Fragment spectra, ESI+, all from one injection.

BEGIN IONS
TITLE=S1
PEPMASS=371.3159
101.060 20 C5H9O2+
111.044 54 C6H7O2+
116.968 14
129.055 56 C6H9O3+
147.065 13 C6H11O4+
159.014 2
192.897 2
195.036 100
268.950 8
285.009 4
310.996 8
329.007 9
353.044 3
355.070 4
END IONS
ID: Ion formula C22H43O4+; adduct and structure open. (p = 0.98). Eluted at 1829 s.

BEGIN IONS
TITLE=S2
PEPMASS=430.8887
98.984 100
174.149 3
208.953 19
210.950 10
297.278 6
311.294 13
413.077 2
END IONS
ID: Reads as inorganic or metal-containing ion. (p = 0.80). Eluted at 1809 s.

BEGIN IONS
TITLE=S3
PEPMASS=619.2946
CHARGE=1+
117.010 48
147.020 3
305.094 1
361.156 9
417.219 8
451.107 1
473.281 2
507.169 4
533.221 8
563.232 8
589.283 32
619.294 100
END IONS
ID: Losses from the precursor: CH2O to 589.283, C4H8 to 563.232. Eluted at 1846 s.

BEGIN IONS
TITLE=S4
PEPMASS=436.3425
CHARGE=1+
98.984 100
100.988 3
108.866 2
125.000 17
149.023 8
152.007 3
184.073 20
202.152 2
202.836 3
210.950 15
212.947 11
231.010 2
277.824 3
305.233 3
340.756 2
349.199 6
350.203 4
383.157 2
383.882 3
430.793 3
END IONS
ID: Tentative composition C26H46NO4+. This scan alone may not settle the call. Much of the strong signal is not assigned to this ion. Eluted at 1788 s.

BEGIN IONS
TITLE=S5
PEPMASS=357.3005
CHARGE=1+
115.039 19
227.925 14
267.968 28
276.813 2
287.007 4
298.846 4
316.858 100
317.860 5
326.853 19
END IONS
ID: Tentative composition C21H41O4+. Much of the strong signal is not assigned to this ion. Eluted at 1821 s.

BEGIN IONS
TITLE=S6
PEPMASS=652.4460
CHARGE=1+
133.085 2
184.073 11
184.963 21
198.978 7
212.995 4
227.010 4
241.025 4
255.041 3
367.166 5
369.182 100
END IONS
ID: Candidate ion formulas, none certain: C33H68NO7P2+ 0.49. Eluted at 1805 s.

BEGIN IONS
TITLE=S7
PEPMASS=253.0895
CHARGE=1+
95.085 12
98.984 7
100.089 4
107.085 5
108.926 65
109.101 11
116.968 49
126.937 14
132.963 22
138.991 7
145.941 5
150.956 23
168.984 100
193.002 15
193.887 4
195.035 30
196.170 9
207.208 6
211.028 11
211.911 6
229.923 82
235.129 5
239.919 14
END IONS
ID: Small ions: 109.101 C8H13+, 107.085 C8H11+, 95.085 C7H11+. Eluted at 1827 s.

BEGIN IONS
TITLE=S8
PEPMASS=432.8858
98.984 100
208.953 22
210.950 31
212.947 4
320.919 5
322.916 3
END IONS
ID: Reads as inorganic or metal-containing ion. (p = 0.80). Eluted at 1824 s.

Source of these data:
Sample origin: Homo sapiens
Instrument: LTQ Orbitrap Velos
Study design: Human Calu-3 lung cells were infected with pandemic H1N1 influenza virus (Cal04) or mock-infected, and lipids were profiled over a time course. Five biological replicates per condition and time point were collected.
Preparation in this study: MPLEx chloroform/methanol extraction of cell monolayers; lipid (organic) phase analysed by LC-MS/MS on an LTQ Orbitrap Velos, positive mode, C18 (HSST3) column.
Strain: Calu-3
Material: cultured lung cells, lipid extract
Method: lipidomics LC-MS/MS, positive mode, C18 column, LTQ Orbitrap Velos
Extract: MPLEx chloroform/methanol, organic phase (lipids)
Treatment: mock infection
Time: 7 h
Dataset: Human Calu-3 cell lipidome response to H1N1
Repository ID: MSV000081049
